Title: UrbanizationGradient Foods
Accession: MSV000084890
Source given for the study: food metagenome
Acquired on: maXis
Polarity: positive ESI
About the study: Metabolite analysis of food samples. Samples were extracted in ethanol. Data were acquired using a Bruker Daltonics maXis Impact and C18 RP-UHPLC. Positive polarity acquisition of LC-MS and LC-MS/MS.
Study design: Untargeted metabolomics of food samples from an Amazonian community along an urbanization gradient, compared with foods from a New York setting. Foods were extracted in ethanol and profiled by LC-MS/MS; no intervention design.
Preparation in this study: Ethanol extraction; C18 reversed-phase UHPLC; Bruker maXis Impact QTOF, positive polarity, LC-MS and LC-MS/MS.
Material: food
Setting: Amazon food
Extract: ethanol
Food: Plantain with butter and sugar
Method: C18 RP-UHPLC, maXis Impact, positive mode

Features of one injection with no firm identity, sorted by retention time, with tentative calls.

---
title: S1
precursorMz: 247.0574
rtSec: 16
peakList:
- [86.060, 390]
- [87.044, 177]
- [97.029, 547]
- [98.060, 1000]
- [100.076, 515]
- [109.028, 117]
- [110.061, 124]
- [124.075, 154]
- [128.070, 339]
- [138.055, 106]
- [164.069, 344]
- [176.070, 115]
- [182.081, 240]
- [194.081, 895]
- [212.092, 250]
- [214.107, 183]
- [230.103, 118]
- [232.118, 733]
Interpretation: Fragments with one fitting formula: 97.029 C5H5O2+, 87.044 C4H7O2+, 86.060 C4H8NO+.

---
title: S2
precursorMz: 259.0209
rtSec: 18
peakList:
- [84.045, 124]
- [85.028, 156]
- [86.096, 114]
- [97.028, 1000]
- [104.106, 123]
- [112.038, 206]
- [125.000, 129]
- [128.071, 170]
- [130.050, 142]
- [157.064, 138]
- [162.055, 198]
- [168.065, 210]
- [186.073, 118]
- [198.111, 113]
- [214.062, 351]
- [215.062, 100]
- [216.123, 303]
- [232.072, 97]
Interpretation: Fragments with one fitting formula: 130.050 C5H8NO3+, 85.028 C4H5O2+.

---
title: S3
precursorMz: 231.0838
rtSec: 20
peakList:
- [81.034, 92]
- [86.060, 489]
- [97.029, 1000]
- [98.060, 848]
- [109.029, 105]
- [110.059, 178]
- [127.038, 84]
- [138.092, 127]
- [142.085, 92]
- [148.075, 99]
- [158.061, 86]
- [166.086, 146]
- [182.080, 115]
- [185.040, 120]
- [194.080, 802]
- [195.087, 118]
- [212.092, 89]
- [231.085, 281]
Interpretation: Fragments with one fitting formula: 86.060 C4H8NO+, 81.034 C5H5O+.

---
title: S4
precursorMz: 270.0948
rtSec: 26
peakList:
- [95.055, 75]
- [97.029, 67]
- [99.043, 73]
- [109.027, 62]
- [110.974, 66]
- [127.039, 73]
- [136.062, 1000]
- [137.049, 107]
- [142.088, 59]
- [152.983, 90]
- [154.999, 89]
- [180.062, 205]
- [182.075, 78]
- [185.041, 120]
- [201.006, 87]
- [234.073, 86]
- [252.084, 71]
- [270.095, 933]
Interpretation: Fragments with one fitting formula: 97.029 C5H5O2+.

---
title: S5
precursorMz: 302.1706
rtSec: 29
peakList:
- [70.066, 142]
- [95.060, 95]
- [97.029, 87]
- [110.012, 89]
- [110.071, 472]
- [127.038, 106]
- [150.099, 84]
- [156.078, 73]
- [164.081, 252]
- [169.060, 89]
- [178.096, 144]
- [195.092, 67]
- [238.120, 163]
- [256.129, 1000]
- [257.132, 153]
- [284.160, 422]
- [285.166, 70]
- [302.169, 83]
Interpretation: Mass differences fit H2O to 284.160, C2H6O to 256.129. Fragments with one fitting formula: 169.060 C7H9N2O3+, 110.071 C5H8N3+, 97.029 C5H5O2+, 95.060 C5H7N2+, 70.066 C4H8N+. Possible markers: 110.071 (histidine immonium). Tentative formulas, best first: C13H24N3O5+ 0.32.

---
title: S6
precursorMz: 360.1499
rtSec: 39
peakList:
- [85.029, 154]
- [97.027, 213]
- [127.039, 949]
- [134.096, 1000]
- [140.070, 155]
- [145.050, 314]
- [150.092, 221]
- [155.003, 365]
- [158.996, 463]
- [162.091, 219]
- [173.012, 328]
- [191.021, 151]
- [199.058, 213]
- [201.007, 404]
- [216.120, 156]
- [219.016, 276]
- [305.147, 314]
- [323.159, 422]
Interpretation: The ion is C12H26NO11+.

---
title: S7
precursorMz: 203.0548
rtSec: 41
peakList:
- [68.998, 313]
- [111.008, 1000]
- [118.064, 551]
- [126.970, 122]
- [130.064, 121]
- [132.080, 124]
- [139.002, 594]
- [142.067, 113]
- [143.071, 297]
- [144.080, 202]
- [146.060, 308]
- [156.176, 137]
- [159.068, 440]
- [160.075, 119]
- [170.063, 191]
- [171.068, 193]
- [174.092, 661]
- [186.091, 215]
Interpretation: Tentative composition C8H11O6+. Some main peaks are unassigned, so the spectrum may be mixed.

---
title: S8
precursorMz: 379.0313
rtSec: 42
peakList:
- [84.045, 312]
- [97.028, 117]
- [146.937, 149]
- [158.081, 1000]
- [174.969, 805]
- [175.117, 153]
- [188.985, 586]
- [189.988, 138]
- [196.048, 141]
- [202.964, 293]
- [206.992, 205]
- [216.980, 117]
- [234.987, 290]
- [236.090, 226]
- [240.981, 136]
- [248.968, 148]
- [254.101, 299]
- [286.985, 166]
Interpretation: Mass differences fit C6H10O5 to 216.980. Fragments with one fitting formula: 84.045 C4H6NO+. Possible markers: 84.045 (glutamate or glutamine fragment).

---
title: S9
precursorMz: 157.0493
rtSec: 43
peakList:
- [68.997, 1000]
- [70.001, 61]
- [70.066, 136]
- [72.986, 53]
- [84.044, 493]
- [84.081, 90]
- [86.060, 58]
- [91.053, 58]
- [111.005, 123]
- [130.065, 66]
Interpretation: Fragments with one fitting formula: 84.044 C4H6NO+. Possible markers: 84.044 (glutamate or glutamine fragment).

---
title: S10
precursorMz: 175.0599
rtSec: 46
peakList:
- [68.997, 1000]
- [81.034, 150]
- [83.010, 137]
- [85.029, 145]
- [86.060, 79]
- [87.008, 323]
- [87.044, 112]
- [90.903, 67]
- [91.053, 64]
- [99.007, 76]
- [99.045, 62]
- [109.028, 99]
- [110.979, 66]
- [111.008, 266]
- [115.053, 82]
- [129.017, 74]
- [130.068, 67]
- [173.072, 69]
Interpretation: Likely formula C7H10O5 ([M+H]+, ion C7H11O5+). Confidence 0.82.
Ranked candidates for C7H10O5 [M+H]+: dimethyl 3-oxopentanedioate, COC(=O)CC(=O)CC(=O)OC 29% | dimethyl (Z)-3-hydroxypent-2-enedioate, COC(=O)C=C(O)CC(=O)OC 5% | none of these 66%
Peak assignments: 111.008 C5H3O3+ (loss of C2H8O2) | 109.028 C6H5O2+ (loss of CH6O3) | 99.045 C5H7O2+ (loss of C2H4O3) | 99.007 C4H3O3+ (loss of C3H8O2) | 87.044 C4H7O2+ (loss of C3H4O3) | 87.008 C3H3O3+ (loss of C4H8O2) | 85.029 C4H5O2+ (loss of C3H6O3) | 81.034 C5H5O+ (loss of C2H6O4) | 68.997 C3HO2+

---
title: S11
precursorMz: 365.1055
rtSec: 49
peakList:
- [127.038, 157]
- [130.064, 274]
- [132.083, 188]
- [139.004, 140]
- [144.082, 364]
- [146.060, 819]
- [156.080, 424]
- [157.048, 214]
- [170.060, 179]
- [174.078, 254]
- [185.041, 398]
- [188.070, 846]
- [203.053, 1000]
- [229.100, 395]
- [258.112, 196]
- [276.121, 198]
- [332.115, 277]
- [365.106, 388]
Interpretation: Mass differences fit C6H10O5 to 203.053, C6H12O6 to 185.041. Fragments with one fitting formula: 156.080 C11H10N+, 144.082 C10H10N+.

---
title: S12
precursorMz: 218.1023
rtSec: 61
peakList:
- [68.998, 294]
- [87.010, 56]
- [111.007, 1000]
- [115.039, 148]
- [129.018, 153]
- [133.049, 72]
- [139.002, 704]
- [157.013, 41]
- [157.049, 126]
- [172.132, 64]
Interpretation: Fragments with one fitting formula: 115.039 C5H7O3+.

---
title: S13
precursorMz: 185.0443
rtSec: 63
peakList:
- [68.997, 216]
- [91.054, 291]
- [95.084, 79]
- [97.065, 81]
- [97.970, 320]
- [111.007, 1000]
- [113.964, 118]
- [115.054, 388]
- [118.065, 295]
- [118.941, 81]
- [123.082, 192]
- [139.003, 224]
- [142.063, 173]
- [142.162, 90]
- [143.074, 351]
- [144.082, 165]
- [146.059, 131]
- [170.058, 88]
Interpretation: Tentative composition C8H9O5+. This spectrum alone may not be enough to confirm it. Some main peaks are unassigned, so the spectrum may be mixed.

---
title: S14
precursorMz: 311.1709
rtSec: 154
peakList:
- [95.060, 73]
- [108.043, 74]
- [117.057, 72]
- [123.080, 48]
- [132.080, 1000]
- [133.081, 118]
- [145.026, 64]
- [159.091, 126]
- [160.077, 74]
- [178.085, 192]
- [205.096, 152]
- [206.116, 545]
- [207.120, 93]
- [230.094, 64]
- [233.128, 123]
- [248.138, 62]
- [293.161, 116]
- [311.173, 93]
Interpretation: Mass differences fit H2O to 293.161. Tentative formulas, best first: C14H23N4O4+ 0.63. If right, neutral C14H22N4O4, [M+H]+. Under C14H23N4O4+: assigned ions: 293.161 C14H21N4O3+, 248.138 C13H18N3O2+, 233.128 C13H17N2O2+, 205.096 C11H13N2O2+, 178.085 C10H12NO2+, 159.091 C10H11N2+, 132.080 C9H10N+, 123.080 C8H11O+, 95.060 C5H7N2+.

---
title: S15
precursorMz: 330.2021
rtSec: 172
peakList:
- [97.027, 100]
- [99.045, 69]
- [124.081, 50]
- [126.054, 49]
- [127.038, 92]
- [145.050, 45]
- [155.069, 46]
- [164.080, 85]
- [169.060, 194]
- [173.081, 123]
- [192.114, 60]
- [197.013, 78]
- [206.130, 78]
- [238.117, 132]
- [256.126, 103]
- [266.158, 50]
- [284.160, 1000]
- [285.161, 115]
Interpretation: Mass differences fit C2H6O to 284.160. Fragments with one fitting formula: 99.045 C5H7O2+. Tentative formulas, best first: C15H28N3O5+ 0.14.

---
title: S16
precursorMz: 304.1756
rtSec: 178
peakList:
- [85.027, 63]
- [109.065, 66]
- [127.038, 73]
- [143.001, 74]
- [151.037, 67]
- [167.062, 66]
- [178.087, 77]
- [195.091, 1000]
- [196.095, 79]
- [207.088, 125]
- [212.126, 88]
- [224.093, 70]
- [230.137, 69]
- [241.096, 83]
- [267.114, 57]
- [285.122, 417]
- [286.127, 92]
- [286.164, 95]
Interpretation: The ion is C14H26NO6+. Another ion of the same compound would help confirm this. Some main peaks are unassigned, so the spectrum may be mixed.

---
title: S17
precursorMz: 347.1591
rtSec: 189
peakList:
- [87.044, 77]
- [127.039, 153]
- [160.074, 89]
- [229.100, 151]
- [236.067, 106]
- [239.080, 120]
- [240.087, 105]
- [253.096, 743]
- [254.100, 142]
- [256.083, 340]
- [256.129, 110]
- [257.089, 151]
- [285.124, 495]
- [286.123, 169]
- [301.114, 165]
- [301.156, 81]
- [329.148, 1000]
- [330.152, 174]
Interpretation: Likely formula C18H22N2O5 ([M+H]+, ion C18H23N2O5+). Confidence 0.72.
Peak assignments: 329.148 C18H21N2O4+ (loss of H2O) | 301.156 C17H21N2O3+ (loss of CH2O2) | 285.124 C16H17N2O3+ (loss of C2H6O2) | 256.083 C14H12N2O3+• | 253.096 C15H13N2O2+ (loss of C3H10O3) | 240.087 C11H14NO5+ | 239.080 C11H13NO5+• | 236.067 C12H12O5+• | 127.039 C6H7O3+ | 87.044 C4H7O2+

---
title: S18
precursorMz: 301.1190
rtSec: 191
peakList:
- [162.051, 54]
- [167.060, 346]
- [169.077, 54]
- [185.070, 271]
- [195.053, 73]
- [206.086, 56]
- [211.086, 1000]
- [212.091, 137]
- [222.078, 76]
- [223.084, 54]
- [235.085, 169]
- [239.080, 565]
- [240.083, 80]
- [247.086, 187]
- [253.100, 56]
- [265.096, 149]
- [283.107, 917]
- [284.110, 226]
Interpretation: [M+H]+ of C16H16N2O4; best candidate, uncertain: 3,4,5-trihydroxy-1-(9H-pyrido[3,4-b]indol-1-yl)pentan-1-one, O=C(CC(O)C(O)CO)c1nccc2c1[nH]c1ccccc12. Likely class: Harmala alkaloids. Confidence 0.52.
Ranked candidates for C16H16N2O4 [M+H]+: 3,4,5-trihydroxy-1-(9H-pyrido[3,4-b]indol-1-yl)pentan-1-one, O=C(CC(O)C(O)CO)c1nccc2c1[nH]c1ccccc12 52% | none of these 48%
Peak assignments: 283.107 C16H15N2O3+ (loss of H2O) | 265.096 C16H13N2O2+ (loss of 2 H2O) | 247.086 C16H11N2O+ (loss of 3 H2O) | 235.085 C12H13NO4+• | 211.086 C13H11N2O+ (loss of C3H6O3) | 185.070 C11H9N2O+ | 169.077 C11H9N2+ | 167.060 C11H7N2+

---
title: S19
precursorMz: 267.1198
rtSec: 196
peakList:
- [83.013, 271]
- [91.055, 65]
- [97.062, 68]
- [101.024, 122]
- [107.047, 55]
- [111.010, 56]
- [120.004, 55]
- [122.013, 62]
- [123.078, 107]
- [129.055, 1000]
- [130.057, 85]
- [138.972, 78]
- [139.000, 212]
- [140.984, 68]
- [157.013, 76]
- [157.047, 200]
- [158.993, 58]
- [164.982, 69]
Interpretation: Fragments with one fitting formula: 129.055 C6H9O3+, 101.024 C4H5O3+, 91.055 C7H7+, 83.013 C4H3O2+.

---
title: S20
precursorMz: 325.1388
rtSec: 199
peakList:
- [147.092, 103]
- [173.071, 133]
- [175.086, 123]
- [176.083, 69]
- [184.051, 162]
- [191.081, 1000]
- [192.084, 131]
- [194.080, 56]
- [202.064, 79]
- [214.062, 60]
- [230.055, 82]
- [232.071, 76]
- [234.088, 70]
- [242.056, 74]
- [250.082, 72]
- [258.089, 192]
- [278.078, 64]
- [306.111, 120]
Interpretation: Tentative composition C15H21N2O6+. This spectrum alone may not be enough to confirm it. Confidence 0.55.
Ranked candidates for C15H20N2O6 [M+H]+: Quinoxalinedione + 2Methyl +, Cc1cc2[nH]c(=O)c(=O)n(CC(O)C(O)C(O)CO)c2cc1C 40% | none of these 60%
Peak assignments: 191.081 C10H11N2O2+ | 184.051 C12H8O2+• | 175.086 C10H11N2O+ | 173.071 C10H9N2O+ | 147.092 C9H11N2+

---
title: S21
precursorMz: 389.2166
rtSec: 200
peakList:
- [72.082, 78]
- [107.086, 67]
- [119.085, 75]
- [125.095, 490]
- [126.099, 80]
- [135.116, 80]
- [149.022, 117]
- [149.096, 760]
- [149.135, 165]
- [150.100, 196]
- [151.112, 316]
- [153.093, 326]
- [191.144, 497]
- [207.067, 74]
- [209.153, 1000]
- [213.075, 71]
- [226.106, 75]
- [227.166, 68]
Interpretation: Mass differences fit C6H12O6 to 209.153. Fragments with one fitting formula: 151.112 C10H15O+, 119.085 C9H11+, 107.086 C8H11+.

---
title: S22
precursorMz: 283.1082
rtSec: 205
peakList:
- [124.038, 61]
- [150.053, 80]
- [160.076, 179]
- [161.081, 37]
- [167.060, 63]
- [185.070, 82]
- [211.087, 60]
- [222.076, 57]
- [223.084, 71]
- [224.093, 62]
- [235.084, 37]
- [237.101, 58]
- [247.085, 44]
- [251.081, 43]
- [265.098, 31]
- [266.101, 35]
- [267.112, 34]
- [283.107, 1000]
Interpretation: The ion is C16H15N2O3+.

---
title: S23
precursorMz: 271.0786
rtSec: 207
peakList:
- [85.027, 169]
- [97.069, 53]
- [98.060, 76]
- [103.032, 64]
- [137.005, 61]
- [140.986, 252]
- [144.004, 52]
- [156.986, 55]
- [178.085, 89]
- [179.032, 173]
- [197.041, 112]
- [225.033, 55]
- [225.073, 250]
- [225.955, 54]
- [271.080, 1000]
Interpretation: The ion is C10H16NaO7+. Another ion of the same compound would help confirm this.

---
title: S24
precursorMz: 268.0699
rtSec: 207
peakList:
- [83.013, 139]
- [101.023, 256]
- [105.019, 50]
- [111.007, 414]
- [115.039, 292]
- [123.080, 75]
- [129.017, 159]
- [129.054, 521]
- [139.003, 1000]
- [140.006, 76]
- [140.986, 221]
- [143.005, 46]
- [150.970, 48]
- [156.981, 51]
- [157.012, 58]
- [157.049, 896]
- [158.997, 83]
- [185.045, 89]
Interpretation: Fragments with one fitting formula: 115.039 C5H7O3+, 111.007 C5H3O3+, 101.023 C4H5O3+, 83.013 C4H3O2+.

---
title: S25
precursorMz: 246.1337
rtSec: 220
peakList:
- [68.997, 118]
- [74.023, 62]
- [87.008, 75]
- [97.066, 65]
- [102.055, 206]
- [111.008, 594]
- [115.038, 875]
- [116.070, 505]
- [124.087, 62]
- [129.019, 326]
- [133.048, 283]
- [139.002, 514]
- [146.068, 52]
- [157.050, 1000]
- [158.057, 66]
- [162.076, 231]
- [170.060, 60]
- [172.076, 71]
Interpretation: Likely formula C11H19NO5 ([M+H]+, ion C11H20NO5+). Likely class: Carboxylic acids and derivatives. A better scan would help confirm this. Confidence 0.85.
Peak assignments: 162.076 C6H12NO4+ (loss of C5H8O) | 157.050 C7H9O4+ (loss of C4H11NO) | 129.019 C5H5O4+ | 116.070 C5H10NO2+ | 115.038 C5H7O3+ | 111.008 C5H3O3+ | 102.055 C4H8NO2+ | 97.066 C6H9O+ | 87.008 C3H3O3+ | 74.023 C2H4NO2+ | 68.997 C3HO2+
